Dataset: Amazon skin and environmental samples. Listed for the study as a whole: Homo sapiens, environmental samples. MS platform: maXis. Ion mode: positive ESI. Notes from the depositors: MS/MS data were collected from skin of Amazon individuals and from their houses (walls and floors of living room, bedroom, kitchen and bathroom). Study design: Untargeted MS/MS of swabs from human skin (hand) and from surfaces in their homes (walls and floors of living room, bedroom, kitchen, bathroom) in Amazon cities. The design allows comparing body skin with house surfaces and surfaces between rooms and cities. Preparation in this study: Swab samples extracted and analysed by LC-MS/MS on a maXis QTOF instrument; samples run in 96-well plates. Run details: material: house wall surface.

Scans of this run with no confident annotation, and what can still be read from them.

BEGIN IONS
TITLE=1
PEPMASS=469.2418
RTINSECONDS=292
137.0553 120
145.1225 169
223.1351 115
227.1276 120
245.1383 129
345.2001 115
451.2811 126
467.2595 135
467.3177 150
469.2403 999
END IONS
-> Ion formula C22H38NaO9+; adduct and structure open. Another ion of the same compound would help confirm this.

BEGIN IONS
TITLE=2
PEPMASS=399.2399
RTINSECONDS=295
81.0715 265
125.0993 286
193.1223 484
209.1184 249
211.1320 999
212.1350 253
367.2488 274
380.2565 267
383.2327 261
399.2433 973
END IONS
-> No confident match or formula.

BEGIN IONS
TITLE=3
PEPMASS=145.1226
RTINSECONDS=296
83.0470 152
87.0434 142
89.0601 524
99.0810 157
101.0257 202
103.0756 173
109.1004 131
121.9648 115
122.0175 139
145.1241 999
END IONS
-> Losses from the precursor: 2 H2O to 109.1004, C3H6 to 103.0756, C2H6O to 99.0810, C4H8 to 89.0601. Small ions: 99.0810 C6H11O+, 89.0601 C4H9O2+, 87.0434 C4H7O2+.

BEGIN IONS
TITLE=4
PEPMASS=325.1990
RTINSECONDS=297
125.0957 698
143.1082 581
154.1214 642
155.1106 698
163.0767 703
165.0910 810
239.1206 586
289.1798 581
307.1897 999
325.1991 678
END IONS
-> Tentatively Gemcabene, CC(C)(CCCCOCCCCC(C)(C)C(=O)O)C(=O)O (C16H30O5, [M+Na]+).

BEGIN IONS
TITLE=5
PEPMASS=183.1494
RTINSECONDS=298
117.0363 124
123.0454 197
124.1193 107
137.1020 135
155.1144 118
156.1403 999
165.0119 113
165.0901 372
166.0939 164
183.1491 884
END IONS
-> Best ion formula, uncertain: C10H19N2O+. Some main peaks are unassigned, so the spectrum may be mixed.

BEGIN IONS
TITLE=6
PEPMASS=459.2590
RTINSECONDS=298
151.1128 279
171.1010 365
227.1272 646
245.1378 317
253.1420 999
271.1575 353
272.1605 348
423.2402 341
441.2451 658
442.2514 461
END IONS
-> Small ions: 151.1128 C10H15O+.

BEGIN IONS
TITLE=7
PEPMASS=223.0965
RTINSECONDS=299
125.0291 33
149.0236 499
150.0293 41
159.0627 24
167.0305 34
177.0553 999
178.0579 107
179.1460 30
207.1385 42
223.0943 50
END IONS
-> Tentatively Diethyl phthalate, CCOC(=O)c1ccccc1C(=O)OCC (C12H14O4, [M+H]+). A better scan would help confirm this.
Assigned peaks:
223.0943 C12H15O4+ (precursor)
177.0553 C10H9O3+ loss of C2H6O
149.0236 C8H5O3+ loss of C4H10O
Possible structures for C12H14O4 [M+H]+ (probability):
Diethyl phthalate, CCOC(=O)c1ccccc1C(=O)OCC, p=52%
Monobutyl phthalate, CCCCOC(=O)c1ccccc1C(=O)O, p=4%
not listed, p=44%

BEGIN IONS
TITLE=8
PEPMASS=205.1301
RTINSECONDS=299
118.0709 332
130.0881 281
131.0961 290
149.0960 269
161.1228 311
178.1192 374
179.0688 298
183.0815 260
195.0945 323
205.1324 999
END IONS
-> Best ion formula, uncertain: C10H18N2NaO+. Another ion of the same compound would help confirm this. Some main peaks are unassigned, so the spectrum may be mixed.

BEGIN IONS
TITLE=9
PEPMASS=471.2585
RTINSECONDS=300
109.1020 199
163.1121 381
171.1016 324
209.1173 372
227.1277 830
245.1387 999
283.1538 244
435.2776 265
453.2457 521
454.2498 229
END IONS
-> Losses from the precursor: H2O to 453.2457. Small ions: 163.1121 C11H15O+, 109.1020 C8H13+. Candidate ion formulas, none certain: C23H36N4NaO5+ (score 0.11, explains 79%).

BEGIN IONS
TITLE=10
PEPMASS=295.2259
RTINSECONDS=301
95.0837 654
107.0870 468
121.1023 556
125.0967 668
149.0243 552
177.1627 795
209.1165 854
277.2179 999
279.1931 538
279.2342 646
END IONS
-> Ion formula C18H31O3+; adduct and structure open. A better scan would help confirm this.

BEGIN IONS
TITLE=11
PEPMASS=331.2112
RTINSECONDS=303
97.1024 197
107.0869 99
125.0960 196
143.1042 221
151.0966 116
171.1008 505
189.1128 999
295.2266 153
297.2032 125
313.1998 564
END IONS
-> C17H31O6+; most likely C17H30O6 as [M+H]+. No structure assigned.
Assigned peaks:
313.1998 C17H29O5+ loss of H2O
189.1128 C9H17O4+
171.1008 C9H15O3+
151.0966 C6H15O4+
125.0960 C8H13O+

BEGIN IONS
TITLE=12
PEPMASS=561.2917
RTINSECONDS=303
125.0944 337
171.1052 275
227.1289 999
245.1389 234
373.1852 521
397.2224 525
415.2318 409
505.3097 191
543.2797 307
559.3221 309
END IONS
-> Losses from the precursor: H2O to 543.2797, C6H10O4 to 415.2318.

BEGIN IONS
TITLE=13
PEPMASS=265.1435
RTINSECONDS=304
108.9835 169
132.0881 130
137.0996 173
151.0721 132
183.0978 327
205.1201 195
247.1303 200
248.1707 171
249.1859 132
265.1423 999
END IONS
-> C15H21O4+; most likely C15H20O4 as [M+H]+. No structure assigned. Some main peaks are unassigned, so the spectrum may be mixed.

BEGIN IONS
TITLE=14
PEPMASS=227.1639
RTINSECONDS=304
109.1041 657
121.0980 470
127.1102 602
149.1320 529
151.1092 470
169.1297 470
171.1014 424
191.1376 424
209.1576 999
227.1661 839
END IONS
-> Losses from the precursor: C4H8 to 171.1014. Small ions: 149.1320 C11H17+.

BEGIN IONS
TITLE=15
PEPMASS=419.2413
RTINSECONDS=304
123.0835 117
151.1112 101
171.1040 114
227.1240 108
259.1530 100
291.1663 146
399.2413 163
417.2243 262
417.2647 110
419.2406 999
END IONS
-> Best ion formula, uncertain: C22H36NaO6+.
